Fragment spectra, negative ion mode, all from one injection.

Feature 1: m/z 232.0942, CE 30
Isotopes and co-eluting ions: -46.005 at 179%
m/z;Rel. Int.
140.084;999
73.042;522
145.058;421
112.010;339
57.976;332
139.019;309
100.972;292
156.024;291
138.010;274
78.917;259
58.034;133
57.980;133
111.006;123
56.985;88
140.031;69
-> Ion formula probably C8H14N3O5-. This scan alone may not settle the call. Much of the strong signal is not assigned to this ion. Retention time: 344 s.

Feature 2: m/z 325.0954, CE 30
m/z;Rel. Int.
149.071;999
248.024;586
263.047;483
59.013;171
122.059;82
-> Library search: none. Candidate ion formulas, none certain: C18H14FN2O3- (100% of fragment height); C15H15F2N2O4- (100% of fragment height); C13H17N4O4S- (100% of fragment height). By mass alone: 59.013 C2H3O2-. Retention time: 348 s.

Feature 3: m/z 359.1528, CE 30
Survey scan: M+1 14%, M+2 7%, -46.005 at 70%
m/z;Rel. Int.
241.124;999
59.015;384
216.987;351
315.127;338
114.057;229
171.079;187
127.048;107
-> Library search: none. No confident formula. By mass alone: 114.057 C5H8NO2-, 59.015 C2H3O2-. Retention time: 345 s.

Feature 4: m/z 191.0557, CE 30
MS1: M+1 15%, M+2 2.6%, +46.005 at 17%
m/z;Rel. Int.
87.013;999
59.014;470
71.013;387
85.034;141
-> Ion C7H11O6-, likely [M-H]- of C7H12O6; structure open. Much of the strong signal is not assigned to this ion. Retention time: 347 s.

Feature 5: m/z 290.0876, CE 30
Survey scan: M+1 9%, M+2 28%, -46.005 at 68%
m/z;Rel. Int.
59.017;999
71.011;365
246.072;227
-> Ion formula probably C11H16NO8-. Much of the strong signal is not assigned to this ion. Retention time: 343 s.

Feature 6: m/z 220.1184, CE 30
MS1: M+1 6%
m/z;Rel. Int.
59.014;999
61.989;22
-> Ion C9H18NO5-, likely [M-H]- of C9H19NO5; structure open. Retention time: 343 s.
Peaks: 59.014 = C2H3O2-

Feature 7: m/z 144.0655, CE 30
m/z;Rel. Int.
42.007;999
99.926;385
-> Ion formula probably C6H10NO3-. This ion alone may not settle the call. Much of the strong signal is not assigned to this ion. Retention time: 343 s.

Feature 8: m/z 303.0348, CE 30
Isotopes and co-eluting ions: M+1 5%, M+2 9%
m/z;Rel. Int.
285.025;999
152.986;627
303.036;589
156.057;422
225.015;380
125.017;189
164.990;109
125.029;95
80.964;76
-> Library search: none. Candidate ion formulas, none certain: C15H12ClN2OS- (94% of fragment height). Losses from the precursor: H2O to 285.025. Retention time: 345 s.

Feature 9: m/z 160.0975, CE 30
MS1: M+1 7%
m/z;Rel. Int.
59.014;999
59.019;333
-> Tentatively Carnitine, C[N+](C)(C)CC(O)CC(=O)O or a related isomer (C7H15NO3, [M-H]-). This scan alone may not settle the call. Retention time: 345 s.
Structure candidates, most likely first: Carnitine, C[N+](C)(C)CC(O)CC(=O)O as [M-H]-, p=0.44; 7-amino-3-hydroxyheptanoic acid, NCCCCC(O)CC(=O)O as [M-H]- (in silico), p=0.03; other, p=0.53
Peaks: 59.014 = C2H3O2-

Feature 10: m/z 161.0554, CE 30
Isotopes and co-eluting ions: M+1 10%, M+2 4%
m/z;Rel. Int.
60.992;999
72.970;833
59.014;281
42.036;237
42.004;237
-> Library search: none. No confident formula. By mass alone: 59.014 C2H3O2-. Retention time: 349 s.

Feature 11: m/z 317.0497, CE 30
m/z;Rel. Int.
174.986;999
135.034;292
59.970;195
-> The ion is C9H17O10S-. This scan alone may not settle the call. Much of the strong signal is not assigned to this ion. Retention time: 339 s.

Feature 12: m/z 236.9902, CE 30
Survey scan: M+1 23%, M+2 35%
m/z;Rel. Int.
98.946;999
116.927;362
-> Likely inorganic or metal-containing ion. This scan alone may not settle the call. Retention time: 340 s.

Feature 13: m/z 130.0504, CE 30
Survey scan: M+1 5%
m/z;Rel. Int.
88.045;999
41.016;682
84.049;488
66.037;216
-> Ion C5H8NO3-, likely [M-H]- of C5H9NO3; structure open. Much of the strong signal is not assigned to this ion. Retention time: 344 s.

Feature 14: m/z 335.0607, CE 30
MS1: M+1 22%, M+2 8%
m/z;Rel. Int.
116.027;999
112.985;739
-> Ion formula probably C9H19O11S-. This ion alone may not settle the call. Retention time: 340 s.

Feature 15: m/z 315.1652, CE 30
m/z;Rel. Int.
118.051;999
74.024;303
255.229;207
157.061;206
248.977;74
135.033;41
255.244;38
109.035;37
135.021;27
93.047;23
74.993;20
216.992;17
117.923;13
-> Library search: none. Candidate ion formulas, none certain: C13H23N4O5- (63% of fragment height). By mass alone: 74.024 C2H4NO2-. Often a marker: 74.024 (glycinate); isomers are possible. The spectrum may be mixed. Retention time: 346 s.

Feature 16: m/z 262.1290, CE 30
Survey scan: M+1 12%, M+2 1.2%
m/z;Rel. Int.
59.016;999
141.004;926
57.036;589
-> Ion formula probably C11H20NO6-. This ion alone may not settle the call. Much of the strong signal is not assigned to this ion. Retention time: 344 s.

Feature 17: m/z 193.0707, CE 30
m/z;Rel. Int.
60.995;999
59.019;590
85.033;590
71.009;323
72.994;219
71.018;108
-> Ion formula probably C7H13O6-. Much of the strong signal is not assigned to this ion. Retention time: 345 s.

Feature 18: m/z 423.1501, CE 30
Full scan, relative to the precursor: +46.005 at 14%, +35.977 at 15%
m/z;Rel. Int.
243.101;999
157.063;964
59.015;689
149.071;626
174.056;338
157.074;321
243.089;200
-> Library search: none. Candidate ion formulas, none certain: C18H23N4O8- (100% of fragment height). Losses from the precursor: C6H12O6 to 243.089. By mass alone: 59.015 C2H3O2-. Retention time: 347 s.

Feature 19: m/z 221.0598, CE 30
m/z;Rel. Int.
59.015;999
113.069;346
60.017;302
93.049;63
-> Ion C7H13N2O4S-, likely [M-H]- of C7H14N2O4S; structure open. The spectrum may be mixed. Retention time: 346 s.
Peaks: 59.015 = C2H3O2-; 93.049 = C2H9N2S-

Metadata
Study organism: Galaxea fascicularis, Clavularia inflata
MS platform: ABI Sciex 6600 TripleTOF
Preparation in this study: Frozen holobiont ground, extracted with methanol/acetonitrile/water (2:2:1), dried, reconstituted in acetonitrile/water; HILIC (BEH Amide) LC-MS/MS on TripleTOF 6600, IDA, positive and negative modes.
Sample metadata: method: HILIC, negative mode; time: 72 h; treatment: control (27 °C); material: whole coral holobiont
Dataset: Lineage-Specific Thermal Tolerance Mechanisms in Stony and Soft Corals: Insights from Photophysiology and Metabolomics
